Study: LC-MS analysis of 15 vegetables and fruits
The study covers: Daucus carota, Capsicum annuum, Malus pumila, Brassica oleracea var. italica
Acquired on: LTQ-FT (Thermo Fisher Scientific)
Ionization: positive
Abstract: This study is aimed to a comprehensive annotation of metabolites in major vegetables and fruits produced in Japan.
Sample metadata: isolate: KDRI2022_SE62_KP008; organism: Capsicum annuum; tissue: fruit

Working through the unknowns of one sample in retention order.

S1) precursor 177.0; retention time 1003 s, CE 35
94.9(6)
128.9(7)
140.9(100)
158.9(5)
Tentative composition C6H9O6+. The call may need more than this one scan.

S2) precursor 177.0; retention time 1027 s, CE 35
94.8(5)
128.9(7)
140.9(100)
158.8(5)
Tentative composition C6H9O6+. The call may need more than this one scan.

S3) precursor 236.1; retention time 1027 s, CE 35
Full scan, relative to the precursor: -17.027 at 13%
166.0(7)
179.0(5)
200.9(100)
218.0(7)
Tentative composition C8H14NO7+. The call may need more than this one scan.

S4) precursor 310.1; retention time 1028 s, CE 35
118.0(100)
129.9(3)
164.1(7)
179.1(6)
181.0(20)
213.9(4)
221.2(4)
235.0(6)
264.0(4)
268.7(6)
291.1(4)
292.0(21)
Tentative composition C11H20NO9+. The call may need more than this one scan.

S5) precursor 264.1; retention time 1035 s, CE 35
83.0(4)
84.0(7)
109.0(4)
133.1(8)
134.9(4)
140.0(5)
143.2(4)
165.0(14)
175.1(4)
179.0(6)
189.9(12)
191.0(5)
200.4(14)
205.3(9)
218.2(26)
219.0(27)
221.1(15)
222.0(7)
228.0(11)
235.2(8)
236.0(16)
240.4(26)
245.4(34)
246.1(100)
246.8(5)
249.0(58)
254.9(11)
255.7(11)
Tentative composition C10H18NO7+. The call may need more than this one scan.

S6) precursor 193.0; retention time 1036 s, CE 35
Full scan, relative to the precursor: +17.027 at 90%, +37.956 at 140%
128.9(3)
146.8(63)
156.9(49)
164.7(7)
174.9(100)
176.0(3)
Tentative composition C6H9O7+. The call may need more than this one scan.

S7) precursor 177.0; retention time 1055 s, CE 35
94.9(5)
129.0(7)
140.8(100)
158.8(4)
Tentative composition C6H9O6+. The call may need more than this one scan.

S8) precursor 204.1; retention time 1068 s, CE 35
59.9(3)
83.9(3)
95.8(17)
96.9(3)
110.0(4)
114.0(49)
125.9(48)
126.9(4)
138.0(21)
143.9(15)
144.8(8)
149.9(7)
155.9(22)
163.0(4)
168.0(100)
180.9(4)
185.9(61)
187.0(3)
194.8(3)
Tentative composition C8H14NO5+. The call may need more than this one scan.

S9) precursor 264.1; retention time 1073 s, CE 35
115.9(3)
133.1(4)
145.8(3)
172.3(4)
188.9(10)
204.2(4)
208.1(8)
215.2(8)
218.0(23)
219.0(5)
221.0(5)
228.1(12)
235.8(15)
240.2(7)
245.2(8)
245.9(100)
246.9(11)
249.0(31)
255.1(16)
Tentative composition C10H18NO7+. The call may need more than this one scan.

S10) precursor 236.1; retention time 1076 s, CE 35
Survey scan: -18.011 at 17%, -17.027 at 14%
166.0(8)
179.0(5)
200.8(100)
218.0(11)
Tentative composition C8H14NO7+. The call may need more than this one scan.

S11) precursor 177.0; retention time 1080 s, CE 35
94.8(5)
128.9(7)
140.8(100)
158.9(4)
Tentative composition C6H9O6+. The call may need more than this one scan.

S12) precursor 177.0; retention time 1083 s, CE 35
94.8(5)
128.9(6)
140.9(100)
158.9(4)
Tentative composition C6H9O6+. The call may need more than this one scan.

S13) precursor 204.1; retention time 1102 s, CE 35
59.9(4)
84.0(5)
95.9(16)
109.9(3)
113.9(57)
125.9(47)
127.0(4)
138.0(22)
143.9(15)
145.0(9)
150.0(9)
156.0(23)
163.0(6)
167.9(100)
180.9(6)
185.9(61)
Tentative composition C8H14NO5+. The call may need more than this one scan.

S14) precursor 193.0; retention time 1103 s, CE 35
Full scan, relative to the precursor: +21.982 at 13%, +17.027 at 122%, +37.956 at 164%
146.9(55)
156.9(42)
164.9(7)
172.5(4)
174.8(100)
Tentative composition C6H9O7+. The call may need more than this one scan.

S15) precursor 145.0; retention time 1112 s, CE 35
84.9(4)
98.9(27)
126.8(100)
Tentative composition C6H9O4+. The call may need more than this one scan.

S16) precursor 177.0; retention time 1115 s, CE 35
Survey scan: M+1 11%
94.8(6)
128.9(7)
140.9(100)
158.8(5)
Tentative composition C6H9O6+. The call may need more than this one scan.

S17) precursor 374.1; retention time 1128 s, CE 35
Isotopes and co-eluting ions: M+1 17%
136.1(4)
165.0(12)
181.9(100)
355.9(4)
Tentative composition C15H20NO10+. The call may need more than this one scan.

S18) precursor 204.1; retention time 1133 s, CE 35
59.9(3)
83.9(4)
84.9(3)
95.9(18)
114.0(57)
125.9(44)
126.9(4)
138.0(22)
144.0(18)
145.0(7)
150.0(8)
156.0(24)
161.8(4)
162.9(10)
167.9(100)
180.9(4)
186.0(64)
Tentative composition C8H14NO5+. The call may need more than this one scan.

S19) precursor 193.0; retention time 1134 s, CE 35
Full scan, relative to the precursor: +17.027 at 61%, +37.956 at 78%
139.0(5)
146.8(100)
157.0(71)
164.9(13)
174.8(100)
Tentative composition C6H9O7+. The call may need more than this one scan.
